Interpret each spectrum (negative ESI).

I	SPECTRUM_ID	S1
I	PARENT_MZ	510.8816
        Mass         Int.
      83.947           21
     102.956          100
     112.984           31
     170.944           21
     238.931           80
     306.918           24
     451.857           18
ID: Likely inorganic or metal-containing ion. tR 697 s. Collision energy 25.

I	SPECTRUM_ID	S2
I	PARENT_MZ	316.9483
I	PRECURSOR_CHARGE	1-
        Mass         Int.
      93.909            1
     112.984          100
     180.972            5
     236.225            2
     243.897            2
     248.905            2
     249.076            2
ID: Likely inorganic or metal-containing ion. tR 708 s. Collision energy 25.

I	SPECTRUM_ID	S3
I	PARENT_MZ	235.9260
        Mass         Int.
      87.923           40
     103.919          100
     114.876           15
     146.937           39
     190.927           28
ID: Likely inorganic or metal-containing ion. tR 709 s. Collision energy 25.

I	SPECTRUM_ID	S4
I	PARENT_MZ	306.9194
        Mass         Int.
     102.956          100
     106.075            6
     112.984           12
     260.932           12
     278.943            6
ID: Likely inorganic or metal-containing ion. tR 696 s. Collision energy 25.

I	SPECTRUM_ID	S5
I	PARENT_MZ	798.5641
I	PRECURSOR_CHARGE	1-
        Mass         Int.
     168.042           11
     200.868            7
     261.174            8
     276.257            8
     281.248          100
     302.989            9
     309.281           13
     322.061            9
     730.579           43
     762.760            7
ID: Tentatively the lipid PE O-36:1 (C41H82NO7P, [M-H+HCOONa]-). Another ion of the same compound would help confirm this. tR 707 s. Collision energy 25.
Fragment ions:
281.248 = C18H33O2-

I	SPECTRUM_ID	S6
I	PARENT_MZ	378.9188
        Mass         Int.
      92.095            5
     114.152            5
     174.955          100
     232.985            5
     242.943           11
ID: Likely inorganic or metal-containing ion. tR 703 s. Collision energy 25.

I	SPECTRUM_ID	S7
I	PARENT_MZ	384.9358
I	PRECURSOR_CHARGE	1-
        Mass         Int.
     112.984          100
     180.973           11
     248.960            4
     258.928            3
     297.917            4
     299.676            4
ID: Probably not a sample metabolite as such: salt cluster ion, C6O6F9Na2-. tR 707 s. Collision energy 25.

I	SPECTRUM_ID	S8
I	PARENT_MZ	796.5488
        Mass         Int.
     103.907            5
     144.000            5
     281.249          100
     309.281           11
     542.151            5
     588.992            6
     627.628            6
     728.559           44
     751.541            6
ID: Likely the lipid PE O-36:2 (C41H80NO7P, [M-H+HCOONa]-). Another ion of the same compound would help confirm this. tR 700 s. Collision energy 25.
Fragment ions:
281.249 = C18H33O2-
728.559 = C41H79NO7P- loss of CHNaO2

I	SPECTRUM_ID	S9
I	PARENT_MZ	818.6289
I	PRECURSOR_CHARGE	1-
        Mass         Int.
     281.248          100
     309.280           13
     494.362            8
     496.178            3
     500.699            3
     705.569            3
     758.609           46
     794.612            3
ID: Tentatively the lipid PC O-36:1 (C44H88NO7P, [M+HCOO]-). tR 700 s. Collision energy 25.
Fragment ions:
281.248 = C18H33O2-
309.280 = C20H37O2-
494.362 = C25H53NO6P-
758.609 = C43H85NO7P- loss of C2H4O2

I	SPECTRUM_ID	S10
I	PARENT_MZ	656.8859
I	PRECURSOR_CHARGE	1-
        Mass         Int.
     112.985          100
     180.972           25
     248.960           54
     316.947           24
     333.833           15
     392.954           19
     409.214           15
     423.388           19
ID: Likely inorganic or metal-containing ion. tR 706 s. Collision energy 25.

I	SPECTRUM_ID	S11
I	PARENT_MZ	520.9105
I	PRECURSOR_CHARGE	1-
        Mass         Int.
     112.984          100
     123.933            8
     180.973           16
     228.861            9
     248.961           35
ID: Likely inorganic or metal-containing ion. tR 702 s. Collision energy 25.

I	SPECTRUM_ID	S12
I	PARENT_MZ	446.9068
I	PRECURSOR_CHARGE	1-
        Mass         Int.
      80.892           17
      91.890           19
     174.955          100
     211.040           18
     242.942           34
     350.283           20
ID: Likely inorganic or metal-containing ion. tR 709 s. Collision energy 25.

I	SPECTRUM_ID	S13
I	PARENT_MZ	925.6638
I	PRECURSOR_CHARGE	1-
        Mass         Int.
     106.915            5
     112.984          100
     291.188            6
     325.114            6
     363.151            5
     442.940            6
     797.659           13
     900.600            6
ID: Best ion formula, uncertain: C49H95N2NaO10P-. Another ion of the same compound would help confirm this. tR 705 s. Collision energy 25.

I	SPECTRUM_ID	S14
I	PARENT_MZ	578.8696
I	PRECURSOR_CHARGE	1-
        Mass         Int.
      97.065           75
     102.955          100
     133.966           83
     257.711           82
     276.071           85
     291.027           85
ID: Likely inorganic or metal-containing ion. This scan alone may not settle the call. tR 706 s. Collision energy 25.

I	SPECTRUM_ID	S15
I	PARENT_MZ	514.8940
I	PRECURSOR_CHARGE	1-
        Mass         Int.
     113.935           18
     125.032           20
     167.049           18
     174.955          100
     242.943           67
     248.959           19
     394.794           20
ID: Likely inorganic or metal-containing ion. tR 709 s. Collision energy 25.

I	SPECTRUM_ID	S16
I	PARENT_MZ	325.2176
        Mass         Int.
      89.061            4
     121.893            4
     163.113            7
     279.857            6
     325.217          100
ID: Best ion formula, uncertain: C22H29O2-. tR 701 s. Collision energy 25.
Fragment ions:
163.113 = C11H15O-
325.217 = C22H29O2- (precursor)

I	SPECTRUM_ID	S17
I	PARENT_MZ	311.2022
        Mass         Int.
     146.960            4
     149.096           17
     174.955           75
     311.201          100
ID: Best ion formula, uncertain: C21H27O2-. The spectrum may be mixed. tR 708 s. Collision energy 25.

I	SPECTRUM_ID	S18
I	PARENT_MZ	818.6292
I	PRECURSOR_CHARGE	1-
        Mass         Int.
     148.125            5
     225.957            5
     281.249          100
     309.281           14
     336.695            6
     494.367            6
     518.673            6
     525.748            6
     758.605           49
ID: Tentatively the lipid PC O-36:1 (C44H88NO7P, [M+HCOO]-). tR 709 s. Collision energy 25.
Fragment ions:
281.249 = C18H33O2-
309.281 = C20H37O2-
758.605 = C43H85NO7P- loss of C2H4O2

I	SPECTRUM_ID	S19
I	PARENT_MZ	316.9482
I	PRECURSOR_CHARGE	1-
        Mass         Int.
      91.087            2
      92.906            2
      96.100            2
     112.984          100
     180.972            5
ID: Likely inorganic or metal-containing ion. tR 702 s. Collision energy 25.

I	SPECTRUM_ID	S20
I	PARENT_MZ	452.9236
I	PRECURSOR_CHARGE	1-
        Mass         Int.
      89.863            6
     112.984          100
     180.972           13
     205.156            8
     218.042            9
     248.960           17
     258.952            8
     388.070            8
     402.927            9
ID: Likely inorganic or metal-containing ion. tR 707 s. Collision energy 25.

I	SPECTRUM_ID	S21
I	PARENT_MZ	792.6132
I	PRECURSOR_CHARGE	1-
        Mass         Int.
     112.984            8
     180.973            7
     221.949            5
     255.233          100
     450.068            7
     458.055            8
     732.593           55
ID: Best ion formula, uncertain: C43H87NO9P-. Class: Glycerophospholipids. tR 702 s. Collision energy 25.
Fragment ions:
255.233 = C16H31O2-
732.593 = C41H83NO7P- loss of C2H4O2

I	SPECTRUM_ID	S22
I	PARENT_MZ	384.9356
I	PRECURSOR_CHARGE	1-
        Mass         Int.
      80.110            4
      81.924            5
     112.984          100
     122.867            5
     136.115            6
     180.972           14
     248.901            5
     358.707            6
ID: Likely inorganic or metal-containing ion. tR 699 s. Collision energy 25.

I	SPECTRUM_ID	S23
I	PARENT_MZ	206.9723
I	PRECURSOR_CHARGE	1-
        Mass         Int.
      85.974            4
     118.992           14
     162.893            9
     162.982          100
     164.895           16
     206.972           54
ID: Likely inorganic or metal-containing ion. tR 698 s. Collision energy 25.

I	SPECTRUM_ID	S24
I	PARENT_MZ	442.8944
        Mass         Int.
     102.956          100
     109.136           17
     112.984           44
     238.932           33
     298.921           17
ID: Likely inorganic or metal-containing ion. tR 698 s. Collision energy 25.

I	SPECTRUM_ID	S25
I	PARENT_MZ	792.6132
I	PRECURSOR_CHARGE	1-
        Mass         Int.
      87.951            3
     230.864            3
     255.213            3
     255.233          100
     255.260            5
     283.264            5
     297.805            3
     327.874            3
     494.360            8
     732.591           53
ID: Tentatively the lipid PC O-34:0 (C42H86NO7P, [M+HCOO]-). tR 695 s. Collision energy 25.
Fragment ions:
255.233 = C16H31O2-
283.264 = C18H35O2-
494.360 = C25H53NO6P-
732.591 = C41H83NO7P- loss of C2H4O2

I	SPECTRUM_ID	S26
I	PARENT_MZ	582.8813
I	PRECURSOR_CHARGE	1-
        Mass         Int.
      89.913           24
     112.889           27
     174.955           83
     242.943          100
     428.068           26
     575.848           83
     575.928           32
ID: Likely inorganic or metal-containing ion. tR 710 s. Collision energy 25.

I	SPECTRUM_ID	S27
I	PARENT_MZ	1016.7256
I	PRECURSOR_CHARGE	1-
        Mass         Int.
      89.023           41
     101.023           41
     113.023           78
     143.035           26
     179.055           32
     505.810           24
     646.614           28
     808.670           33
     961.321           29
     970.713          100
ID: Ion formula C55H102NO15-; adduct and structure open. tR 701 s. Collision energy 25.

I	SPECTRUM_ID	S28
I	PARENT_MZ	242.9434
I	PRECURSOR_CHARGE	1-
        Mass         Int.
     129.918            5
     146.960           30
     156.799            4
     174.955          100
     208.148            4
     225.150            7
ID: Likely inorganic or metal-containing ion. This scan alone may not settle the call. The spectrum may be mixed. tR 706 s. Collision energy 25.

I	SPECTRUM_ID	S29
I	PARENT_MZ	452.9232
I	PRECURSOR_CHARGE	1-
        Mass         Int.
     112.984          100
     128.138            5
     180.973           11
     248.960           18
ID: Likely inorganic or metal-containing ion. tR 699 s. Collision energy 25.

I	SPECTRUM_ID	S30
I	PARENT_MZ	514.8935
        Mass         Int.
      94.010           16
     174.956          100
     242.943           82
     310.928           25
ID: Likely inorganic or metal-containing ion. tR 701 s. Collision energy 25.

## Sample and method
Source: Homo sapiens
MS platform: Thermo Q Exactive Orbitrap
Sample metadata: blank or medium control
Medium: DMEM with 10% fetal bovine serum
Genotype: control shRNA (shNC)
Method: negative ion mode
Strain: RCC4
Material: renal cancer cells
Extract: methanol-chloroform lipid extraction
Project: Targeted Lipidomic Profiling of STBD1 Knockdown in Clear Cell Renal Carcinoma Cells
